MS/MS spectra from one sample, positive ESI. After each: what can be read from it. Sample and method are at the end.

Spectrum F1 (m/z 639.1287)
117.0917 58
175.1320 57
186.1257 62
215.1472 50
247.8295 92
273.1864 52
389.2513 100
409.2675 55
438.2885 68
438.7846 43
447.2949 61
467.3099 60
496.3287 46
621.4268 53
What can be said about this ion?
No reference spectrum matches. No confident formula. By mass alone: 117.0917 C6H13O2+. Retention time: 587 s.

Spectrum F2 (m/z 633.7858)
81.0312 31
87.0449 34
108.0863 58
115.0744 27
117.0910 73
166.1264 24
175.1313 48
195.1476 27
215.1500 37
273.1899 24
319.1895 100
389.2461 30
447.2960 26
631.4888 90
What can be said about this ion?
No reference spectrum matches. No confident formula. By mass alone: 117.0910 C6H13O2+. Retention time: 589 s.

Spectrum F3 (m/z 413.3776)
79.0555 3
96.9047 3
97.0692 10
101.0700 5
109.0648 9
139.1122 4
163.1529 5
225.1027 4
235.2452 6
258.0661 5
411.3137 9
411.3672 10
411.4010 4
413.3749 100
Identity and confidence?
Best ion formula, uncertain: C29H49O+. Retention time: 590 s.

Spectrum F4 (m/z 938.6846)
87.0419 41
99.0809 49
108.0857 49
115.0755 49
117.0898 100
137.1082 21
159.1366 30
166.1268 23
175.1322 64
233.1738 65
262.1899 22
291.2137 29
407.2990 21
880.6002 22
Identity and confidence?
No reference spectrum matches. No confident formula. By mass alone: 115.0755 C6H11O2+, 99.0809 C6H11O+. Retention time: 591 s.

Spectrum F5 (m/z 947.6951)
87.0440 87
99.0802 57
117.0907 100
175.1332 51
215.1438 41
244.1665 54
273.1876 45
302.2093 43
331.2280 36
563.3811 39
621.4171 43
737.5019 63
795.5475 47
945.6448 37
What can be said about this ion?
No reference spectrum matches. No confident formula. By mass alone: 87.0440 C4H7O2+. Retention time: 592 s.

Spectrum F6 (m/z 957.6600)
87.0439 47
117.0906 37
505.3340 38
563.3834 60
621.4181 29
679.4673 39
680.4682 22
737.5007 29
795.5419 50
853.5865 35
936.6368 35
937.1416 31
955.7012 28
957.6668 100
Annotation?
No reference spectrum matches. No confident formula. By mass alone: 87.0439 C4H7O2+. Retention time: 593 s.

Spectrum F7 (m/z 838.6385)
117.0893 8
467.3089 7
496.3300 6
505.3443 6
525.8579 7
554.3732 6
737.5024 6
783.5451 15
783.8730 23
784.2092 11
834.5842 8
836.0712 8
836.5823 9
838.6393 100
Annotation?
Best ion formula, uncertain: C46H89NNaO10+. This ion alone may not settle the call. Retention time: 593 s.

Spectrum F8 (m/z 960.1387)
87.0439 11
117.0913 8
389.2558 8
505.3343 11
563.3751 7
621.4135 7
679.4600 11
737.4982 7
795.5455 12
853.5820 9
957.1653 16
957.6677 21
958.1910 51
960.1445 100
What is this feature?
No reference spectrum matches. No confident formula. By mass alone: 117.0913 C6H13O2+, 87.0439 C4H7O2+. Retention time: 593 s.

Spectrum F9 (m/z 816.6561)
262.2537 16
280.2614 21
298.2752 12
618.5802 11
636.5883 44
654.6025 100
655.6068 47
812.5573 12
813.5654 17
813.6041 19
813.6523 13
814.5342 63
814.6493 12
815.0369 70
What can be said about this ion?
Best ion formula, uncertain: C46H90NO10+. A better scan would help confirm this. Retention time: 593 s.

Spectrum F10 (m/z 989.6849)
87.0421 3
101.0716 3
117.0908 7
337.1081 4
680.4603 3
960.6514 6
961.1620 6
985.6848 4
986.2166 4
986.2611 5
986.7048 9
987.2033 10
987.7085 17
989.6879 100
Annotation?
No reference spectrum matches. No confident formula. By mass alone: 101.0716 C4H9N2O+. Retention time: 594 s.

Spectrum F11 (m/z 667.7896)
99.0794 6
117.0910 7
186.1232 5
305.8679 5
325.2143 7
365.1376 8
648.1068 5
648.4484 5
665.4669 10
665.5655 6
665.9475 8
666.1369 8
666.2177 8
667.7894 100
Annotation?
Likely inorganic or metal-containing ion. A better scan would help confirm this. Estimated probability 0.78. Retention time: 594 s.

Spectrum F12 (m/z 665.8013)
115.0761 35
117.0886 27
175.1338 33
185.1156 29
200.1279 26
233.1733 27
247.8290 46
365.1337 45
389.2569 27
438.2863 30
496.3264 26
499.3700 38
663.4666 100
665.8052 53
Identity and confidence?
Likely inorganic or metal-containing ion. A better scan would help confirm this. Estimated probability 0.77. Retention time: 594 s.

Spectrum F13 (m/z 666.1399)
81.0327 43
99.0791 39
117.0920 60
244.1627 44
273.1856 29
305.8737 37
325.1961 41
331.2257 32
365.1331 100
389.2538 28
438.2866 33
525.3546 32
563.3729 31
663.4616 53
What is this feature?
Likely inorganic or metal-containing ion. A better scan would help confirm this. Estimated probability 0.78. Retention time: 595 s.

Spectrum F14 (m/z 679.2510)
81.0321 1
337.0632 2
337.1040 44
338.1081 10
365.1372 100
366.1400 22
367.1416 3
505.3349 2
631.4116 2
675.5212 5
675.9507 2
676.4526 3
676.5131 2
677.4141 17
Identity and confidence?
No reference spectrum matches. Ranked ion formulas (unconfirmed): C38H40NaO10+, score 0.14. Retention time: 595 s.

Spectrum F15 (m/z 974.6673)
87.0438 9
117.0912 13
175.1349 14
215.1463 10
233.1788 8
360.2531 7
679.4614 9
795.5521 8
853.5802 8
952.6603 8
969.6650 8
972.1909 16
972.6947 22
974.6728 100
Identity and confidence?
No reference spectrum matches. No confident formula. By mass alone: 117.0912 C6H13O2+, 87.0438 C4H7O2+. Retention time: 597 s.

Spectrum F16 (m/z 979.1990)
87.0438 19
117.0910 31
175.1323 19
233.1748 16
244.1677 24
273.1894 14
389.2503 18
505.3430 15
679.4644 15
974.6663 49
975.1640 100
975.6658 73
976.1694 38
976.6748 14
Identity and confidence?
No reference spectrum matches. No confident formula. By mass alone: 117.0910 C6H13O2+, 87.0438 C4H7O2+. Retention time: 599 s.

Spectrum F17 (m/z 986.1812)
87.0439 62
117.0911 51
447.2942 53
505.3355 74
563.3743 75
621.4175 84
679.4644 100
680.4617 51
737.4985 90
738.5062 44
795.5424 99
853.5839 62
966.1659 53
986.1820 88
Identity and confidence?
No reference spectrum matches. No confident formula. By mass alone: 117.0911 C6H13O2+, 87.0439 C4H7O2+. Retention time: 602 s.

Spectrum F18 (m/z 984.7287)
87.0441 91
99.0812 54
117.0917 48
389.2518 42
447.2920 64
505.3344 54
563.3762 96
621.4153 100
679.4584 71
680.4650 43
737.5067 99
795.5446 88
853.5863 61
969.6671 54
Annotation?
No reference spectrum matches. No confident formula. By mass alone: 117.0917 C6H13O2+, 99.0812 C6H11O+, 87.0441 C4H7O2+. Retention time: 603 s.

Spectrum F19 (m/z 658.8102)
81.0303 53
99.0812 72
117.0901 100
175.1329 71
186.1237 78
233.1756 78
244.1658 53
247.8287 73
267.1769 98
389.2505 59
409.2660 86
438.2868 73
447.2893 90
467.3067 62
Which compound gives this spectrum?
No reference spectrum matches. No confident formula. By mass alone: 99.0812 C6H11O+. Retention time: 604 s.

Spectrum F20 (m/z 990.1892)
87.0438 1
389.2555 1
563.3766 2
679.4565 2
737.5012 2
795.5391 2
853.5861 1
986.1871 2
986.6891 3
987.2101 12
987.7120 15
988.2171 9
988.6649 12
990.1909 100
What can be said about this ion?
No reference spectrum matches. No confident formula. By mass alone: 87.0438 C4H7O2+. Retention time: 606 s.

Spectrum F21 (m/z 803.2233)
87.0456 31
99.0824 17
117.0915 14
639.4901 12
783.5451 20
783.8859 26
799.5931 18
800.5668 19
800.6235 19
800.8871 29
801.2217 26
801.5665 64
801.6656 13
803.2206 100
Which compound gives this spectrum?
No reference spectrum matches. No confident formula. By mass alone: 117.0915 C6H13O2+. Retention time: 608 s.

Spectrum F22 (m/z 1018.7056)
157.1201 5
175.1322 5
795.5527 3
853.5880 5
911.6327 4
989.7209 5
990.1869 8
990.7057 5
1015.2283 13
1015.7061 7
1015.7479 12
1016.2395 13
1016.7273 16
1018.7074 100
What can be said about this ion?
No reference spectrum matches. No confident formula. Losses from the precursor: CO to 990.7057. Retention time: 609 s.

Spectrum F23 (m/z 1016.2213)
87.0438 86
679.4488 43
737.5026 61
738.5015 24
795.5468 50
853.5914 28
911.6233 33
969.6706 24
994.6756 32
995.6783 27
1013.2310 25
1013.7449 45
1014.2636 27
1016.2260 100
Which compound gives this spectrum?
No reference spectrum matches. No confident formula. By mass alone: 87.0438 C4H7O2+. Retention time: 613 s.

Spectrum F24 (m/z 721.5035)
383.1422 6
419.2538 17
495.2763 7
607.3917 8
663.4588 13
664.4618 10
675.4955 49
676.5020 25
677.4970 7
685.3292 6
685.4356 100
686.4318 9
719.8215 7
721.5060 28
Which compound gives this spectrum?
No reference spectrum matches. No confident formula. Losses from the precursor: CH2O2 to 675.4955. Retention time: 615 s.

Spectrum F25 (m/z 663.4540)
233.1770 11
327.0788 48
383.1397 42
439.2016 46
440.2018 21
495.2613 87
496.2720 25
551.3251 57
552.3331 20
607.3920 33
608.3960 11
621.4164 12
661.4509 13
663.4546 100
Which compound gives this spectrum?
Likely Tris(2,4-di-tert-butylphenyl)phosphate, CC(C)(C)c1ccc(OP(=O)(Oc2ccc(C(C)(C)C)cc2C(C)(C)C)Oc2ccc(C(C)(C)C)cc2C(C)(C)C)c(C(C)(C)C)c1 (C42H63O4P, [M+H]+). Likely class: Organic phosphoric acids and derivatives. Estimated probability 0.80. Retention time: 616 s.
Assigned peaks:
607.3920 C38H56O4P+ (C4H8 lost)
552.3331 C34H49O4P+•
551.3251 C34H48O4P+ (C8H16 lost)
496.2720 C30H41O4P+•
439.2016 C26H32O4P+
383.1397 C22H24O4P+
Candidates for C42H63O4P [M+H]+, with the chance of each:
Tris(2,4-di-tert-butylphenyl)phosphate, CC(C)(C)c1ccc(OP(=O)(Oc2ccc(C(C)(C)C)cc2C(C)(C)C)Oc2ccc(C(C)(C)C)cc2C(C)(C)C)c(C(C)(C)C)c1 (80%)
not listed (20%)

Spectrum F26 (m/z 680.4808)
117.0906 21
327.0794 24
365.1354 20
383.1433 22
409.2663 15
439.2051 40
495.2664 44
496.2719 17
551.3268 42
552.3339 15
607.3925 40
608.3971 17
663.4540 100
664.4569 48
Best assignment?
Likely Tris(2,4-di-tert-butylphenyl)phosphate, CC(C)(C)c1ccc(OP(=O)(Oc2ccc(C(C)(C)C)cc2C(C)(C)C)Oc2ccc(C(C)(C)C)cc2C(C)(C)C)c(C(C)(C)C)c1 (C42H63O4P, [M+NH4]+). Likely class: Organic phosphoric acids and derivatives. Estimated probability 0.75. Retention time: 616 s.
Assigned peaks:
663.4540 C42H64O4P+ (NH3 lost)
607.3925 C38H56O4P+ (C4H11N lost)
552.3339 C34H49O4P+•
551.3268 C34H48O4P+ (C8H19N lost)
495.2664 C30H40O4P+ (C12H27N lost)
439.2051 C26H32O4P+
Candidates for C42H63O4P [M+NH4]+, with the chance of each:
Tris(2,4-di-tert-butylphenyl)phosphate, CC(C)(C)c1ccc(OP(=O)(Oc2ccc(C(C)(C)C)cc2C(C)(C)C)Oc2ccc(C(C)(C)C)cc2C(C)(C)C)c(C(C)(C)C)c1 (75%)
not listed (25%)

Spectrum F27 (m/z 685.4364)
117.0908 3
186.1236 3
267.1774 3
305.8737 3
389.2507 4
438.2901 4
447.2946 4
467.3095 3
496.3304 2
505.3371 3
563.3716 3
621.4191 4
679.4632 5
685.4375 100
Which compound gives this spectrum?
Best ion formula, uncertain: C42H63NaO4P+. This ion alone may not settle the call. Retention time: 619 s.

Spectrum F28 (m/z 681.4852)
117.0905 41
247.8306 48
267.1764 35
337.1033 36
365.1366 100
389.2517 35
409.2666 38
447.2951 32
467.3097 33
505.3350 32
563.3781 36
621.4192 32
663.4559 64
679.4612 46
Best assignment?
Best ion formula, uncertain: C42H67NO4P+. What was isolated is the M+1 isotope of that ion. Retention time: 619 s.

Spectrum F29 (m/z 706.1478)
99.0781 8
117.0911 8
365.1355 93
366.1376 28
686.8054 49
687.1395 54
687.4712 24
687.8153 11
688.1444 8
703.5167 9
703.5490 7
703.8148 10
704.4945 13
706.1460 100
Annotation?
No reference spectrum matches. No confident formula. By mass alone: 117.0911 C6H13O2+. Retention time: 623 s.

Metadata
Organism or sample type: Homo sapiens
Mass spectrometer: maXis
Preparation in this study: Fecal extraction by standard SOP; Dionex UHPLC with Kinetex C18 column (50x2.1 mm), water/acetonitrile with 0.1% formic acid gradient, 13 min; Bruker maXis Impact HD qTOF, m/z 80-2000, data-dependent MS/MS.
Material: feces
Project: Danone fermentation study
